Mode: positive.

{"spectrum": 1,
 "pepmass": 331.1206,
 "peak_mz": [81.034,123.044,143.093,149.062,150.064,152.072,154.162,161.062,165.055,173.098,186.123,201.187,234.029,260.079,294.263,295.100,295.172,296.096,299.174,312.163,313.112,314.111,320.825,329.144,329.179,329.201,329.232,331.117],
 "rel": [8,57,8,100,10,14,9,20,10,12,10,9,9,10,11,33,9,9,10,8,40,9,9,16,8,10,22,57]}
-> Tentative composition C18H19O6+. A better scan would help confirm this. Observed at 2.9 min.

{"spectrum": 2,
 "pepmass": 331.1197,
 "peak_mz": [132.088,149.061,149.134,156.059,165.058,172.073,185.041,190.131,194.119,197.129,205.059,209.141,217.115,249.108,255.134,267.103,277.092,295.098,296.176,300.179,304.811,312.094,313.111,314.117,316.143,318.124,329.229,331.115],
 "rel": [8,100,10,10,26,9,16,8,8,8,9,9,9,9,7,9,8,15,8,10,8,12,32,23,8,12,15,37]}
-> Ion formula C18H19O6+; adduct and structure open. A better scan would help confirm this. Estimated probability 0.92. Observed at 2.9 min.
Annotated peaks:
- 149.061 C9H9O2+
- 267.103 C17H15O3+ (CH2O2 + H2O lost)
- 295.098 C18H15O4+ (2 H2O lost)
- 331.115 precursor

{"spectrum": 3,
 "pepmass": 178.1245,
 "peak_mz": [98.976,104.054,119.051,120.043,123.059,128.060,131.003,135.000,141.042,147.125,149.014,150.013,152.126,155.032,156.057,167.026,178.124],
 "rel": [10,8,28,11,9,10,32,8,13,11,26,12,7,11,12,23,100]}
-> Tentative composition C11H16NO+. A better scan would help confirm this. Some main peaks are unassigned, so the spectrum may be mixed. Observed at 3.1 min.

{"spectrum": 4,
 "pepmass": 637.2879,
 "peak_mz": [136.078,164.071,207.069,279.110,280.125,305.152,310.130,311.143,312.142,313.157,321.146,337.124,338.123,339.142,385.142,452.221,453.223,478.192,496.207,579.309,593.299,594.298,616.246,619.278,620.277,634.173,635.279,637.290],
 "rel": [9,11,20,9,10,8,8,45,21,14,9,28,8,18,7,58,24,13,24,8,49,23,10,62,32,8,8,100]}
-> C33H41N4O9+; most likely C33H40N4O9 as [M+H]+. No structure assigned. A better scan would help confirm this. Estimated probability 0.86. Observed at 3.2 min.
Annotated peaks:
- 164.071 C9H10NO2+
- 338.123 C16H20NO7+
- 593.299 C32H41N4O7+ (CO2 lost)
- 619.278 C33H39N4O8+ (H2O lost)
- 637.290 precursor

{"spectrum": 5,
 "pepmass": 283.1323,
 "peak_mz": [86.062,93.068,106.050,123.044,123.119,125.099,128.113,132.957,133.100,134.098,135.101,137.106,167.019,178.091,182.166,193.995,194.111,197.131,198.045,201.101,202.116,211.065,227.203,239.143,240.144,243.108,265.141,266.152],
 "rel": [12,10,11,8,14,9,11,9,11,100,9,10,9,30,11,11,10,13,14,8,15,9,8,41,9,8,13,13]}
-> Losses from the precursor: CO2 to 239.143, C3H2O3 to 197.131. Low-mass fragments fit 106.050 C3H8NO3+. Formula: undetermined. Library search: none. Observed at 3.0 min.

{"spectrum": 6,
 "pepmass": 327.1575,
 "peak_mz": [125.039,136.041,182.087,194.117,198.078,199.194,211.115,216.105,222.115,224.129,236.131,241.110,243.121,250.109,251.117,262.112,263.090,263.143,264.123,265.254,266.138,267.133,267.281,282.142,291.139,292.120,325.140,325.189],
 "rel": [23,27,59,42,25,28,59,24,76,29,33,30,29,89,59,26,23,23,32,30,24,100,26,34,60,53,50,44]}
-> Tentative composition C15H23N2O6+. A better scan would help confirm this. Observed at 2.8 min.

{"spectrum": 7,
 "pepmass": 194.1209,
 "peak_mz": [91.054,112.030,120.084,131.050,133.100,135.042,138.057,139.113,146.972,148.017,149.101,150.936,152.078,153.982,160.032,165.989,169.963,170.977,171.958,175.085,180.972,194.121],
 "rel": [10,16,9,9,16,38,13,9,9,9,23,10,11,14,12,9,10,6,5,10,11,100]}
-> Losses from the precursor: C4H8 to 138.057. Formula: undetermined. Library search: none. Observed at 2.8 min.

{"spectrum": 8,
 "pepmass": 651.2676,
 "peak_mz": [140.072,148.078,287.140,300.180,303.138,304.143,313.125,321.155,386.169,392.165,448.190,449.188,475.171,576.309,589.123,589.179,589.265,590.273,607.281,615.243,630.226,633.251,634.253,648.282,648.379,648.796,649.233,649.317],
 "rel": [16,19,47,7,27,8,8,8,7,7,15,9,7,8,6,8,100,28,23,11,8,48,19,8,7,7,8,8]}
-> Losses from the precursor: 2 H2O to 615.243, CO2 to 607.281, C8H13NO5 to 448.190. Formula: undetermined. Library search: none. Observed at 3.1 min.

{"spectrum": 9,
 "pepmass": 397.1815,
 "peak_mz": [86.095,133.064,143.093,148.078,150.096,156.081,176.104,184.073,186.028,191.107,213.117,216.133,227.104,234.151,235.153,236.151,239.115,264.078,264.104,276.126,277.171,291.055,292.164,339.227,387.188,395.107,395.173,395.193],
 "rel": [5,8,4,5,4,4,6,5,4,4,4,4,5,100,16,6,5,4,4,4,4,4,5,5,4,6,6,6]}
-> Tentative composition C19H29N2O5S+. A better scan would help confirm this. Estimated probability 0.54. Observed at 2.9 min.
Annotated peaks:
- 86.095 C5H12N+
- 133.064 C9H9O+
- 148.078 C6H14NOS+
- 150.096 C6H16NOS+
- 191.107 C12H15O2+
- 277.171 C16H25N2S+

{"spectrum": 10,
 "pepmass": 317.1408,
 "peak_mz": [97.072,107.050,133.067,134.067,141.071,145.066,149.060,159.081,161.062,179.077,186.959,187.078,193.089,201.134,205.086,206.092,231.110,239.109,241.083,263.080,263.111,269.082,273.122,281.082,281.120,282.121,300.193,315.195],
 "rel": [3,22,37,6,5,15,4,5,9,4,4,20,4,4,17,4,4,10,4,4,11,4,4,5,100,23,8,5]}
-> Tentative composition C18H21O5+. A better scan would help confirm this. Observed at 3.3 min.

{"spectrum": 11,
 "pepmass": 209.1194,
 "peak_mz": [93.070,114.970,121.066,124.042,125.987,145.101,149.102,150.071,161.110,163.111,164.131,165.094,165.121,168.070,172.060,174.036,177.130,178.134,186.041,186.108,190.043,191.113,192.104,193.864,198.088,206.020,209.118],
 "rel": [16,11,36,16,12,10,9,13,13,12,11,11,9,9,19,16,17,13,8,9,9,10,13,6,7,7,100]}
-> Ion formula C12H17O3+; adduct and structure open. A better scan would help confirm this. Observed at 2.6 min.

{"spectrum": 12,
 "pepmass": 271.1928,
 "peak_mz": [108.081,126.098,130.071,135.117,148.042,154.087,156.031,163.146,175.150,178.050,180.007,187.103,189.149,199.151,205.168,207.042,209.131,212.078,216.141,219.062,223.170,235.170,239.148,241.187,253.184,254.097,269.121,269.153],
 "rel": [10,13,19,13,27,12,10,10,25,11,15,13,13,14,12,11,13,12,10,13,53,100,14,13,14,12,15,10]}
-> Tentative composition C15H27O4+. A better scan would help confirm this. Observed at 2.6 min.

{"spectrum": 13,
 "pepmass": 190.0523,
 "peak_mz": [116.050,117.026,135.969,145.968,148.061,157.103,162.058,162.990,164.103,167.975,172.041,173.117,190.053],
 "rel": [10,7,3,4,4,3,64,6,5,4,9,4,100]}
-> Losses from the precursor: H2O to 172.041, CO to 162.058, C2H2O3 to 116.050. Ranked ion formulas (unconfirmed): C7H12NO3S+, score 0.20. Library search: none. Observed at 3.1 min.

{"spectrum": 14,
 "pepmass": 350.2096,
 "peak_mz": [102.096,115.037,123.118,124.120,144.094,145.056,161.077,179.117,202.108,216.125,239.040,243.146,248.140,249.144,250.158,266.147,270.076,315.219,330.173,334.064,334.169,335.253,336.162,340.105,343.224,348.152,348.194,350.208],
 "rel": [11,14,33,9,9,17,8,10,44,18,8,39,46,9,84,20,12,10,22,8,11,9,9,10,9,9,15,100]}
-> C18H28N3O4+; most likely C18H27N3O4 as [M+H]+. No structure assigned. A better scan would help confirm this. Estimated probability 0.75. Observed at 2.8 min.
Candidates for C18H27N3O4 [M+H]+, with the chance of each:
- Leu-Ala-Phe, CC(C)CC(N)C(=O)NC(C)C(=O)NC(Cc1ccccc1)C(=O)O, p=10%
- Ala-Leu-Phe, CC(C)CC(NC(=O)C(C)N)C(=O)NC(Cc1ccccc1)C(=O)O, p=9%
- Ile-Ala-Phe, CCC(C)C(N)C(=O)NC(C)C(=O)NC(Cc1ccccc1)C(=O)O, p=7%
- Ala-Ile-Phe, CCC(C)C(NC(=O)C(C)N)C(=O)NC(Cc1ccccc1)C(=O)O, p=5%
- not listed, p=69%
Annotated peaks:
- 179.117 C10H15N2O+
- 202.108 C9H16NO4+
- 248.140 C13H18N3O2+
- 350.208 precursor

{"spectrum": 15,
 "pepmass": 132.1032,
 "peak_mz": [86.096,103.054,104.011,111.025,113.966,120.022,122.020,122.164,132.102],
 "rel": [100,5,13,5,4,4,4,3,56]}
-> Tentatively Leucine, CC(C)CC(N)C(=O)O or a related isomer (C6H13NO2, [M+H]+). A better scan would help confirm this. Estimated probability 0.53. Observed at 3.2 min.
Candidates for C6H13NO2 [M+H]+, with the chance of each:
- Leucine, CC(C)CC(N)C(=O)O, p=53%
- Isoleucine, CCC(C)C(N)C(=O)O, p=5%
- not listed, p=42%
Annotated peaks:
- 86.096 C5H12N+ (CH2O2 lost)
- 132.102 precursor

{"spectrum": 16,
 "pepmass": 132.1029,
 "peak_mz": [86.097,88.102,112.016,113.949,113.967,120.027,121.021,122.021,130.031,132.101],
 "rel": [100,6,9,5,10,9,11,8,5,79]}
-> C6H14NO2+; most likely C6H13NO2 as [M+H]+. No structure assigned. A better scan would help confirm this. Estimated probability 0.91. Observed at 2.7 min.
Candidates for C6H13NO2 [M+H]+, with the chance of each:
- Isoleucine, CCC(C)C(N)C(=O)O, p=17%
- Leucine, CC(C)CC(N)C(=O)O, p=4%
- not listed, p=79%
Annotated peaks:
- 86.097 C5H12N+ (CH2O2 lost)
- 132.101 precursor

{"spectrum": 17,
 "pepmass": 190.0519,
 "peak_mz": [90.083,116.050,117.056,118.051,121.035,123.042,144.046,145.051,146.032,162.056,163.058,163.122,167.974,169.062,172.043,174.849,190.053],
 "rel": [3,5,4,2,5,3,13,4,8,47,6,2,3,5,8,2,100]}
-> Losses from the precursor: CO to 162.056, CH2O2 to 144.046, C2H2O3 to 116.050. Ranked ion formulas (unconfirmed): C7H12NO3S+, score 0.27. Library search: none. Observed at 3.1 min.

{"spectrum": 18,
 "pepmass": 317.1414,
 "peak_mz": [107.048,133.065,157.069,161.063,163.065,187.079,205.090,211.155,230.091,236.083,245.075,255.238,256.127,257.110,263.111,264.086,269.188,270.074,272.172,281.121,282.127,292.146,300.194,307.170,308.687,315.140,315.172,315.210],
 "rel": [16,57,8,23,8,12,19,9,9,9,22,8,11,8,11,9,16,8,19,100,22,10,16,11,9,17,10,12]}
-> Tentative composition C18H21O5+. A better scan would help confirm this. Observed at 3.3 min.

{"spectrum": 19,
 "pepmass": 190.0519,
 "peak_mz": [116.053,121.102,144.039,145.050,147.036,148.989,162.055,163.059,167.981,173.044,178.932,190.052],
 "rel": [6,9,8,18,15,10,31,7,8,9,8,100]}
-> Tentative composition C10H8NO3+. A better scan would help confirm this. Observed at 3.2 min.

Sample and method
Source: Mus musculus
Acquired on: maXis
Preparation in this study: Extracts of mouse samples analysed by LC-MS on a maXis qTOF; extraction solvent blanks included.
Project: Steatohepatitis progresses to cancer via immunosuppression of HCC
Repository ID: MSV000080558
